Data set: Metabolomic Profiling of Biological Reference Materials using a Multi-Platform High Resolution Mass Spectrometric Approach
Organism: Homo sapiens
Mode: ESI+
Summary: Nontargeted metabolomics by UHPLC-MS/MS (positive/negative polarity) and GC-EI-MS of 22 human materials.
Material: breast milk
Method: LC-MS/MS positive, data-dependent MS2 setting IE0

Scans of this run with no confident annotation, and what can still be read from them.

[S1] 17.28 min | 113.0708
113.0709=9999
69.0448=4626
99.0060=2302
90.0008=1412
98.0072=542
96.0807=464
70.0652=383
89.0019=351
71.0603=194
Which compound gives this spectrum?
C5H9N2O+; most likely C5H8N2O as [M+H]+. No structure assigned.

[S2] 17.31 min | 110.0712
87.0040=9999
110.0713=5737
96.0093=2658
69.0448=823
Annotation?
Best ion formula, uncertain: C5H8N3+. A better scan would help confirm this. Some main peaks are unassigned, so the spectrum may be mixed.

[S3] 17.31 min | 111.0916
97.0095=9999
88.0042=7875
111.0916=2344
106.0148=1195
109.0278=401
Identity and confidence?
Ion formula C6H11N2+; adduct and structure open. May be an in-source fragment. Some main peaks are unassigned, so the spectrum may be mixed.

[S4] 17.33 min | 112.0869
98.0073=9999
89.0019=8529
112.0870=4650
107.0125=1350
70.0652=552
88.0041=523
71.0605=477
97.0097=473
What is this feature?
C5H10N3+; most likely C5H9N3 as [M+H]+. No structure assigned. Some main peaks are unassigned, so the spectrum may be mixed.

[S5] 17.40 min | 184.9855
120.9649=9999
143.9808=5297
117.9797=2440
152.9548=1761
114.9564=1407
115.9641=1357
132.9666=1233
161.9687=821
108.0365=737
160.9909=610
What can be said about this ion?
Reads as inorganic or metal-containing ion.

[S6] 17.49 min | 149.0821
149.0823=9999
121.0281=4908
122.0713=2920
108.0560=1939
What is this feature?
Mass differences fit HCN to 122.0713. Ion formula C7H9N4+; adduct and structure open.

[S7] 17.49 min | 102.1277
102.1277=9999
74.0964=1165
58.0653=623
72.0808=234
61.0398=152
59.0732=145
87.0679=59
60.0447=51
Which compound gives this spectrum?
Mass differences fit C2H4 to 74.0964. [M+H]+ of C6H15N, probably Triethylamine, CCN(CC)CC. Likely class: Organonitrogen compounds.
Structure candidates for C6H15N [M+H]+, most likely first: Triethylamine, CCN(CC)CC (78%); other (22%)

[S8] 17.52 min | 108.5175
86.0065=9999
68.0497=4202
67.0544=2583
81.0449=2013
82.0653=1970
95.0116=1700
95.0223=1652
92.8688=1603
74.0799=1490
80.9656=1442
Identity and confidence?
Unknown.

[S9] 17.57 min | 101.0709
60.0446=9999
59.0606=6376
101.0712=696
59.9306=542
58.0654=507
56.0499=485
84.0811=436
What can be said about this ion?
Mass differences fit C2H2O to 59.0606. Best ion formula, uncertain: C4H9N2O+.

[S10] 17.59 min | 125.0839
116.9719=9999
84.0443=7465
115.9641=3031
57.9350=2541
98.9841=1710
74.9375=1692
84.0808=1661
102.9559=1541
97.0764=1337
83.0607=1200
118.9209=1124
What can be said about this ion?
By mass alone: 97.0764 C5H9N2+, 84.0808 C5H10N+, 84.0443 C4H6NO+. Often a marker: 84.0808 (lysine or pipecolate immonium), 84.0443 (glutamate or glutamine fragment); isomers are possible.

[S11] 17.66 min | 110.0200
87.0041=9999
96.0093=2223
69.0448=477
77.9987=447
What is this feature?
Likely magnesium adduct ion: MgC2H4N3O+. A better scan would help confirm this.

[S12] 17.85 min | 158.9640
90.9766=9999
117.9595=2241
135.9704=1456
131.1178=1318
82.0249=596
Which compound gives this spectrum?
Reads as inorganic or metal-containing ion.

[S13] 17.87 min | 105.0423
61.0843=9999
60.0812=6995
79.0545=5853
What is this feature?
Ion formula C4H6N2Na+; adduct and structure open. This ion alone may not settle the call.

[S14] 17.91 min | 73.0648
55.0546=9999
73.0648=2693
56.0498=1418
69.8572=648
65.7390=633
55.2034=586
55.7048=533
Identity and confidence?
Mass differences fit H2O to 55.0546. C4H9O+; most likely C4H8O as [M+H]+. No structure assigned. Likely class: Organooxygen compounds.
Structure candidates for C4H8O [M+H]+, most likely first: 2-methylpropanal, CC(C)C=O (29%); Butanone, CCC(C)=O (16%); Butanal, CCCC=O (14%); other (41%)

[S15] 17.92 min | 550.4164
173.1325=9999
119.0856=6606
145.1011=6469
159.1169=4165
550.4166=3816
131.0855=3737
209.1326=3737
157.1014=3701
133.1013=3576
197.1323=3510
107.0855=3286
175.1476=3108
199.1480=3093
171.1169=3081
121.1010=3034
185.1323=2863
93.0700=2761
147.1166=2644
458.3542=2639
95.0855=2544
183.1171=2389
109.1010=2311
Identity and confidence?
By mass alone: 173.1325 C13H17+, 145.1011 C11H13+, 119.0856 C9H11+.
